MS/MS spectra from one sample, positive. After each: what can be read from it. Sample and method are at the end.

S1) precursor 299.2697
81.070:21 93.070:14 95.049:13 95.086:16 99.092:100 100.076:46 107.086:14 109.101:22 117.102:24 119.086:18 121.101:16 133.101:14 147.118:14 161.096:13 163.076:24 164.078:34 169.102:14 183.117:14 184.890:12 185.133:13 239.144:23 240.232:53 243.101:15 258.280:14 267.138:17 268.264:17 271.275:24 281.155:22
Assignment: C17H35N2O2+; most likely C17H34N2O2 as [M+H]+. No structure assigned. A better scan would help confirm this. Elutes at 592 s.
Annotated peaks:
- 81.070: C6H9+
- 93.070: C7H9+
- 95.049: C6H7O+
- 95.086: C7H11+
- 99.092: C5H11N2+
- 100.076: C5H10NO+ (C12H25NO lost)
- 107.086: C8H11+ (C9H24N2O2 lost)
- 109.101: C8H13+ (C9H22N2O2 lost)
- 117.102: C5H13N2O+ (C12H22O lost)
- 119.086: C9H11+ (C8H24N2O2 lost)
- 121.101: C9H13+ (C8H22N2O2 lost)
- 133.101: C10H13+ (C7H22N2O2 lost)
- 147.118: C11H15+ (C6H20N2O2 lost)
- 161.096: C11H13O+ (C6H22N2O lost)
- 240.232: C15H30NO+ (C2H5NO lost)
- 271.275: C16H35N2O+ (CO lost)

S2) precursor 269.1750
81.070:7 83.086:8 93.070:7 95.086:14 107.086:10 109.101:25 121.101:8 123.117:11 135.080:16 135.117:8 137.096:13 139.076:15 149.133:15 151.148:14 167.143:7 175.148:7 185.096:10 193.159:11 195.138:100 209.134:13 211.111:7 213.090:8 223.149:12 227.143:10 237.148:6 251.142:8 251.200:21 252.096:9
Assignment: C15H25O4+; most likely C15H24O4 as [M+H]+. No structure assigned. Elutes at 584 s.
Annotated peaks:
- 81.070: C6H9+ (C9H16O4 lost)
- 83.086: C6H11+ (C9H14O4 lost)
- 93.070: C7H9+ (C8H16O4 lost)
- 95.086: C7H11+ (C8H14O4 lost)
- 107.086: C8H11+ (C7H14O4 lost)
- 109.101: C8H13+ (C7H12O4 lost)
- 121.101: C9H13+ (C6H12O4 lost)
- 123.117: C9H15+ (C6H10O4 lost)
- 135.080: C9H11O+ (C6H14O3 lost)
- 135.117: C10H15+ (C5H10O4 lost)
- 137.096: C9H13O+ (C6H12O3 lost)
- 139.076: C8H11O2+ (C7H14O2 lost)
- 149.133: C11H17+ (C4H8O4 lost)
- 151.148: C11H19+ (C4H6O4 lost)
- 167.143: C11H19O+ (C4H6O3 lost)
- 175.148: C13H19+ (C2H6O4 lost)
- 185.096: C13H13O+ (C2H12O3 lost)
- 193.159: C13H21O+ (C2H4O3 lost)
- 195.138: C12H19O2+ (C3H6O2 lost)
- 237.148: C14H21O3+ (CH4O lost)

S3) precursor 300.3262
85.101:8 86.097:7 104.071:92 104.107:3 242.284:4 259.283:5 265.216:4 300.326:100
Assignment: Small ions: 86.097 C5H12N+, 85.101 C6H13+. Elutes at 578 s.

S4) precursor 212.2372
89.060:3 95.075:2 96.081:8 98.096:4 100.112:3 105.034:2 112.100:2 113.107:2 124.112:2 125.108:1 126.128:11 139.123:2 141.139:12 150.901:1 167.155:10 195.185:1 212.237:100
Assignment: Composition C14H30N+; not identified further. Elutes at 581 s.

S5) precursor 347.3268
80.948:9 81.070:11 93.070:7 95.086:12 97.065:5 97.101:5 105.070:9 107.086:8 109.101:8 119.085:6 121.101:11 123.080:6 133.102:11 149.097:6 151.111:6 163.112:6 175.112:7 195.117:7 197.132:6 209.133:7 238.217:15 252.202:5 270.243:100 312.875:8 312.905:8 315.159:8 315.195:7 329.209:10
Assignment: Small ions: 133.102 C10H13+, 121.101 C9H13+, 119.085 C9H11+, 109.101 C8H13+, 107.086 C8H11+, 105.070 C8H9+, 97.101 C7H13+, 95.086 C7H11+, 93.070 C7H9+, 81.070 C6H9+. Formula candidates: C19H43N2O3+ (56% of fragment height). Elutes at 602 s.

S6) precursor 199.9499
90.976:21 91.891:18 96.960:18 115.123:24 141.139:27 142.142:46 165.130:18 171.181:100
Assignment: No confident match or formula. Elutes at 605 s.

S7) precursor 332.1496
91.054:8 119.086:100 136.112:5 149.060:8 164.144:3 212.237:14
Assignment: Tentatively Diethylene glycol dibenzoate, O=C(OCCOCCOC(=O)c1ccccc1)c1ccccc1 (C18H18O5, [M+NH4]+). Elutes at 592 s.
Annotated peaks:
- 91.054: C7H7+
- 119.086: C9H11+
- 149.060: C9H9O2+ (C9H13NO3 lost)
Candidates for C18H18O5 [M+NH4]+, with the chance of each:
- 0.53 Diethylene glycol dibenzoate, O=C(OCCOCCOC(=O)c1ccccc1)c1ccccc1
- 0.47 not listed

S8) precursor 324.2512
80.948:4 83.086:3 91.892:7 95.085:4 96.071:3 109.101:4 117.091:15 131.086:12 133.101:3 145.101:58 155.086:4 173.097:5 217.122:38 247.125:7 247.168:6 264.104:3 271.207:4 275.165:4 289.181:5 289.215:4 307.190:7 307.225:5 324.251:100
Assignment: Small ions: 117.091 C6H13O2+, 109.101 C8H13+, 95.085 C7H11+. Elutes at 601 s.

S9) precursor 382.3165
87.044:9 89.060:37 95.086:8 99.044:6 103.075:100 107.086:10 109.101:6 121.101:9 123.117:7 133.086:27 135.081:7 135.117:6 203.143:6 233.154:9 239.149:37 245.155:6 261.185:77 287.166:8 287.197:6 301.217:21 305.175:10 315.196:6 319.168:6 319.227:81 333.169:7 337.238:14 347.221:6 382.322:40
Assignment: C19H44NO6+; most likely C19H40O6 as [M+NH4]+. No structure assigned. A better scan would help confirm this. Elutes at 585 s.
Annotated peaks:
- 87.044: C4H7O2+
- 89.060: C4H9O2+
- 95.086: C7H11+
- 99.044: C5H7O2+
- 103.075: C5H11O2+
- 107.086: C8H11+
- 109.101: C8H13+
- 121.101: C9H13+
- 123.117: C9H15+
- 133.086: C6H13O3+
- 135.081: C9H11O+
- 135.117: C10H15+
- 203.143: C14H19O+ (C5H25NO5 lost)
- 239.149: C10H23O6+ (C9H21N lost)

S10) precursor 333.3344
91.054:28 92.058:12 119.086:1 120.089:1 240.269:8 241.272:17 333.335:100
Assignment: Tentatively dodecyl-[(4-ethylphenyl)methyl]-dimethylazanium, CCCCCCCCCCCC[N+](C)(C)Cc1ccc(CC)cc1 or a related isomer (C23H42N, [M]+). Likely class: Benzene and substituted derivatives. What was isolated is the M+1 isotope of that ion. Elutes at 606 s.

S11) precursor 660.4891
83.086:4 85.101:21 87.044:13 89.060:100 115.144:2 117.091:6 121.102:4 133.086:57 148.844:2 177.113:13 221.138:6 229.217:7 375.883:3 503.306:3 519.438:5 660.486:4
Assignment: Tentatively CCCCCCCCCCOCCOCCOCCOCCOCCOCCOCCOCCOCCOCCOCCO or a related isomer (C32H66O12, [M+NH4]+). Elutes at 607 s.
Annotated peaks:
- 83.086: C6H11+
- 85.101: C6H13+
- 87.044: C4H7O2+
- 89.060: C4H9O2+
- 117.091: C6H13O2+
- 133.086: C6H13O3+
- 177.113: C8H17O4+
- 221.138: C10H21O5+
- 660.486: C32H70NO12+ (precursor)
Candidates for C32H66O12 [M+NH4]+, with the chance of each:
- 0.59 CCCCCCCCCCOCCOCCOCCOCCOCCOCCOCCOCCOCCOCCOCCO
- 0.41 not listed

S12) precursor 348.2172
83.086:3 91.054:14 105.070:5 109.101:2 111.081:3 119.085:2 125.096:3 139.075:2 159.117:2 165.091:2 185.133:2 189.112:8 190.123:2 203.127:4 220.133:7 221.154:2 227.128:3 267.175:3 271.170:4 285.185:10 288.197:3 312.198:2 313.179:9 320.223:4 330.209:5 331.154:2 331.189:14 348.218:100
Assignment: Composition C20H30NO4+; not identified further. Elutes at 573 s.
Annotated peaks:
- 83.086: C6H11+
- 91.054: C7H7+
- 105.070: C8H9+
- 109.101: C8H13+
- 111.081: C7H11O+
- 119.085: C9H11+
- 125.096: C8H13O+
- 139.075: C8H11O2+
- 159.117: C12H15+ (C8H15NO4 lost)
- 165.091: C10H13O2+ (C10H17NO2 lost)
- 185.133: C14H17+ (C6H13NO4 lost)
- 189.112: C9H17O4+ (C11H13N lost)
- 190.123: C12H16NO+ (C8H14O3 lost)
- 203.127: C10H19O4+ (C10H11N lost)
- 220.133: C13H18NO2+ (C7H12O2 lost)
- 221.154: C14H21O2+ (C6H9NO2 lost)
- 227.128: C12H19O4+ (C8H11N lost)
- 267.175: C19H23O+ (CH7NO3 lost)
- 271.170: C18H23O2+ (C2H7NO2 lost)
- 285.185: C19H25O2+ (CH5NO2 lost)
- 288.197: C18H26NO2+ (C2H4O2 lost)
- 313.179: C20H25O3+ (H2O + NH3 lost)
- 320.223: C19H30NO3+ (CO lost)
- 348.218: C20H30NO4+ (precursor)

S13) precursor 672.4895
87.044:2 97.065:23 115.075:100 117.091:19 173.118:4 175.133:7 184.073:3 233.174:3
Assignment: C33H70NO12+; most likely C33H66O12 as [M+NH4]+. No structure assigned. Elutes at 579 s.
Annotated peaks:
- 97.065: C6H9O+
- 115.075: C6H11O2+
- 117.091: C6H13O2+
- 173.118: C9H17O3+
- 175.133: C9H19O3+
Candidates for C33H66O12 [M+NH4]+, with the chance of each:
- 0.13 CC(O)COC(C)COC(C)COC(C)COC(C)COC(C)COC(C)COC(C)COC(C)COC(C)COCC1CO1 (in silico)
- 0.87 not listed

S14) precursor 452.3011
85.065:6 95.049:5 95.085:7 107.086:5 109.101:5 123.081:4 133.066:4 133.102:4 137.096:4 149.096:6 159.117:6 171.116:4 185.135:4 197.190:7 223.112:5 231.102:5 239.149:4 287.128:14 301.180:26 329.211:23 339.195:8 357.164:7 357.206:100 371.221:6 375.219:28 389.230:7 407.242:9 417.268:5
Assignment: Ion formula probably C25H42NO6+. Elutes at 589 s.
Annotated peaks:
- 85.065: C5H9O+
- 95.049: C6H7O+
- 95.085: C7H11+
- 107.086: C8H11+
- 109.101: C8H13+
- 123.081: C8H11O+
- 133.066: C9H9O+
- 133.102: C10H13+
- 137.096: C9H13O+
- 149.096: C10H13O+
- 159.117: C12H15+
- 171.116: C13H15+
- 197.190: C13H25O+
- 223.112: C16H15O+
- 231.102: C14H15O3+
- 239.149: C10H23O6+
- 357.206: C22H29O4+ (C3H13NO2 lost)
- 407.242: C23H35O6+ (C2H7N lost)

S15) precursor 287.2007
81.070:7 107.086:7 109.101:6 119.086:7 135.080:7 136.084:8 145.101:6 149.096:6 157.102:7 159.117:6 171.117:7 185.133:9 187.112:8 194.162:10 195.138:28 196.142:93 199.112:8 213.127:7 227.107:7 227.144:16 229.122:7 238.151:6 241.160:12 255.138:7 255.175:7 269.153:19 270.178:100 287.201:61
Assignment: Ion formula probably C19H27O2+. Elutes at 583 s.

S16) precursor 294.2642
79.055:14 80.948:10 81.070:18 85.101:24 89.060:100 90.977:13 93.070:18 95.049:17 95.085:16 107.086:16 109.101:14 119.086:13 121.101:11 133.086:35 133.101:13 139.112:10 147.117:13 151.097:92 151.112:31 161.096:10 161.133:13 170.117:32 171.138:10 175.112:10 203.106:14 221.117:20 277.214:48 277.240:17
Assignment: Ion formula probably C15H36NO4+. This ion alone may not settle the call. Elutes at 595 s.
Annotated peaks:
- 79.055: C6H7+
- 81.070: C6H9+
- 85.101: C6H13+
- 93.070: C7H9+
- 95.049: C6H7O+ (C9H29NO3 lost)
- 95.085: C7H11+ (C8H25NO4 lost)
- 107.086: C8H11+ (C7H25NO4 lost)
- 109.101: C8H13+ (C7H23NO4 lost)
- 119.086: C9H11+ (C6H25NO4 lost)
- 121.101: C9H13+ (C6H23NO4 lost)
- 133.101: C10H13+ (C5H23NO4 lost)
- 139.112: C9H15O+ (C6H21NO3 lost)
- 147.117: C11H15+ (C4H21NO4 lost)
- 151.097: C6H15O4+ (C9H21N lost)
- 151.112: C10H15O+ (C5H21NO3 lost)
- 161.133: C12H17+ (C3H19NO4 lost)

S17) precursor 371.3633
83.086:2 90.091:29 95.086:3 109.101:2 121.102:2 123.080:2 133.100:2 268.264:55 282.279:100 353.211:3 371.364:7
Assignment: Tentatively CCCCCCCCCCCCCCC(=O)NCCC[N+](C)(C)CCO or a related isomer (C22H47N2O2, [M]+). Elutes at 584 s.
Annotated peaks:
- 90.091: C4H12NO+
- 268.264: C17H34NO+ (C5H13NO lost)
- 282.279: C18H36NO+ (C4H11NO lost)
- 371.364: C22H47N2O2+ (precursor)
Candidates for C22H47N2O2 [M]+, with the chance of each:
- 0.17 CCCCCCCCCCCCCCC(=O)NCCC[N+](C)(C)CCO
- 0.03 CCCCCCCCCCCCCCCC(=O)NCC[N+](C)(C)CCO (in silico)
- 0.80 not listed

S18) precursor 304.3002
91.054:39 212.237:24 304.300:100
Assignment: [M]+ of C21H38N: Benzododecinium, CCCCCCCCCCCC[N+](C)(C)Cc1ccccc1, or an isomer much like it. Elutes at 587 s.
Annotated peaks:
- 91.054: C7H7+
- 212.237: C14H30N+ (C7H8 lost)
- 304.300: C21H38N+ (precursor)
Candidates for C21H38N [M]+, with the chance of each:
- 0.97 Benzododecinium, CCCCCCCCCCCC[N+](C)(C)Cc1ccccc1
- 0.03 not listed

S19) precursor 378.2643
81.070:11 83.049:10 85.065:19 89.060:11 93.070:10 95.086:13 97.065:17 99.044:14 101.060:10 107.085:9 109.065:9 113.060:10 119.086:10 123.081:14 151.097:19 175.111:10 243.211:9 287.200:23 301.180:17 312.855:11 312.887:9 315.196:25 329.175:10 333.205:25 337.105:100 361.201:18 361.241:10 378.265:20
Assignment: Ion formula probably C22H36NO4+. Likely class: Steroids and steroid derivatives. Elutes at 590 s.
Annotated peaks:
- 81.070: C6H9+
- 83.049: C5H7O+
- 85.065: C5H9O+
- 93.070: C7H9+
- 95.086: C7H11+
- 97.065: C6H9O+
- 99.044: C5H7O2+
- 101.060: C5H9O2+
- 107.085: C8H11+
- 109.065: C7H9O+
- 113.060: C6H9O2+
- 119.086: C9H11+
- 123.081: C8H11O+
- 151.097: C6H15O4+
- 175.111: C12H15O+
- 243.211: C18H27+ (C4H9NO4 lost)
- 287.200: C19H27O2+ (C3H9NO2 lost)
- 301.180: C19H25O3+ (C3H11NO lost)
- 315.196: C20H27O3+ (C2H9NO lost)
- 378.265: C22H36NO4+ (precursor)

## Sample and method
Source given for the study: Ocean Environmental Samples
MS platform: Q Exactive
Study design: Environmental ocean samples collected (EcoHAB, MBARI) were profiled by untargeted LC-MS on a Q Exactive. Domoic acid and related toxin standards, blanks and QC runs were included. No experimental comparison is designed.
Method: Q Exactive
Data set: 220420 EcoHABMBARI0421 EnvMetabOrbi
Keywords: Ocean
